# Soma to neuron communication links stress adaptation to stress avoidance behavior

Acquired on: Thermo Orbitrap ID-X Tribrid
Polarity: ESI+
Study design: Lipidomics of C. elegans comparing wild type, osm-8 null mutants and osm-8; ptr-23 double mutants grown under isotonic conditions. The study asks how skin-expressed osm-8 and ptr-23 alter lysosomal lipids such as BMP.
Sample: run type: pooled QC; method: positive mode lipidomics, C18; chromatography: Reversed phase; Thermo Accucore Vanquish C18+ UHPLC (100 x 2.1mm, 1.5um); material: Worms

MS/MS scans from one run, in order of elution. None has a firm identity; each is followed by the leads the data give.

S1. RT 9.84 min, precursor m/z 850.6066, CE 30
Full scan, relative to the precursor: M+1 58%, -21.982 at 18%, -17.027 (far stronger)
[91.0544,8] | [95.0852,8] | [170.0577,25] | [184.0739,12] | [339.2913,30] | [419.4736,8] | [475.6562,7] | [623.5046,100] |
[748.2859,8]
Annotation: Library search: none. No formula scored well. Small ions: 95.0852 C7H11+, 91.0544 C7H7+.

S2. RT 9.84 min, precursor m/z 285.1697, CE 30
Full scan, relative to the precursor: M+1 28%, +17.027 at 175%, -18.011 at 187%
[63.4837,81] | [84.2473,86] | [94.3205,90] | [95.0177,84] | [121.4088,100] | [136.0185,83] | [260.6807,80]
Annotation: Best ion formula, uncertain: C15H25O5+. This ion alone may not settle the call. Much of the strong signal is not assigned to this ion.

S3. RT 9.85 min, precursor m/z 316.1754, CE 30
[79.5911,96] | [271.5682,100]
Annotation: Best ion formula, uncertain: C15H26NO6+. A better scan would help confirm this. Much of the strong signal is not assigned to this ion. The spectrum may be mixed.
